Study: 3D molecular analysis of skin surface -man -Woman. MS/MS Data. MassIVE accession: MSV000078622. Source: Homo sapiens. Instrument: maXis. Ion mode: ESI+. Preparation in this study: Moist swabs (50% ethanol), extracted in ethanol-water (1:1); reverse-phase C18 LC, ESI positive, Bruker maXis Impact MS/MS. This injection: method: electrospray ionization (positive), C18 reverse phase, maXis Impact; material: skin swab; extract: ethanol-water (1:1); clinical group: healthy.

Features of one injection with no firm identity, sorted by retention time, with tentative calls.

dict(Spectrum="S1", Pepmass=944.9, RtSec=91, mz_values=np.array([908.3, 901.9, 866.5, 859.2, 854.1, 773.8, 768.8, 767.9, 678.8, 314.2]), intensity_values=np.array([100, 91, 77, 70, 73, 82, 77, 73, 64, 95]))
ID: Ion formula probably C60H114NO6+.

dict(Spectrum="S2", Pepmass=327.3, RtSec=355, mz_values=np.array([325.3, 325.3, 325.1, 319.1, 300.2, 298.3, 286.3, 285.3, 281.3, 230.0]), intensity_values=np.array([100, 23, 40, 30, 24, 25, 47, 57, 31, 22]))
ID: Ion formula probably C20H39O3+. Another ion of the same compound would help confirm this.

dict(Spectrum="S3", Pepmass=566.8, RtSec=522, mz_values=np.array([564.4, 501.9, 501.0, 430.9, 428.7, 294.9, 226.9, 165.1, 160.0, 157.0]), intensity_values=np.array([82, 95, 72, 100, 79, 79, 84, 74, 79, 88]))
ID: Likely inorganic or metal-containing ion. Confidence 0.65.

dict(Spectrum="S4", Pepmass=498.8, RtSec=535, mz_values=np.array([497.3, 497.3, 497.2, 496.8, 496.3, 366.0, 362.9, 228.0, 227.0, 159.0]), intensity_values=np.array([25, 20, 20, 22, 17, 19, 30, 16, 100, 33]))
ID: Likely inorganic or metal-containing ion. Confidence 0.65.

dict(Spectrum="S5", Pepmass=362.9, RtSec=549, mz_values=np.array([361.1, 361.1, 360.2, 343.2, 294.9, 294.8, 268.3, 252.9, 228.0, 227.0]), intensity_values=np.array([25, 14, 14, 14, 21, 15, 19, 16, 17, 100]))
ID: Likely inorganic or metal-containing ion. This scan alone may not settle the call. Confidence 0.75.

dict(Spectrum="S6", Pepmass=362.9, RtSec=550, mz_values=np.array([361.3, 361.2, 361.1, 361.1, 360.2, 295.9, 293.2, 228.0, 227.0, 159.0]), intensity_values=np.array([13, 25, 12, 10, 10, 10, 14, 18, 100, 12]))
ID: Likely inorganic or metal-containing ion. This scan alone may not settle the call. Confidence 0.61.

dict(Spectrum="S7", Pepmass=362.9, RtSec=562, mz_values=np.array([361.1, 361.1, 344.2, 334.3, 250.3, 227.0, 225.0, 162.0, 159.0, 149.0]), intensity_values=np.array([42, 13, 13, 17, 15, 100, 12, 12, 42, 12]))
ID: Likely inorganic or metal-containing ion. This scan alone may not settle the call. Confidence 0.73.

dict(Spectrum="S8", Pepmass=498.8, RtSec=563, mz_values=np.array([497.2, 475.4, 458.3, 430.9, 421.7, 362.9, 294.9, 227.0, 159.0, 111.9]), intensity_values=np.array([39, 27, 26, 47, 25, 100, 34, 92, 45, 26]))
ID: Likely inorganic or metal-containing ion. Confidence 0.65.

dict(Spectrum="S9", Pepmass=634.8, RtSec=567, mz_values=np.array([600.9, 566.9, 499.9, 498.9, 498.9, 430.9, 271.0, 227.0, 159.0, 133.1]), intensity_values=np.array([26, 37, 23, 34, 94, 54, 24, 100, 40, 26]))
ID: Likely inorganic or metal-containing ion. Confidence 0.65.

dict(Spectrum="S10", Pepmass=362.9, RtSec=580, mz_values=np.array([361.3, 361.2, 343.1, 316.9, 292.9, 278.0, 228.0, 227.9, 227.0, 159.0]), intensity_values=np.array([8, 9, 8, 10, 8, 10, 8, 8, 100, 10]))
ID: Likely inorganic or metal-containing ion. Confidence 0.65.

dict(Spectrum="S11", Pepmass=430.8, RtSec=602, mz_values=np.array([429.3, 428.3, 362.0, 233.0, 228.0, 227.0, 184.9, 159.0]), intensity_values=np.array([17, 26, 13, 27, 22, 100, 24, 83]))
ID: Likely inorganic or metal-containing ion. Confidence 0.65.

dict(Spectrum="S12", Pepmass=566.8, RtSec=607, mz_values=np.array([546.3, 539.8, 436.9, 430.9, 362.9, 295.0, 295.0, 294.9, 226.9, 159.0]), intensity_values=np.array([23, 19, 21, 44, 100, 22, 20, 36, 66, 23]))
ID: Likely inorganic or metal-containing ion. Confidence 0.65.
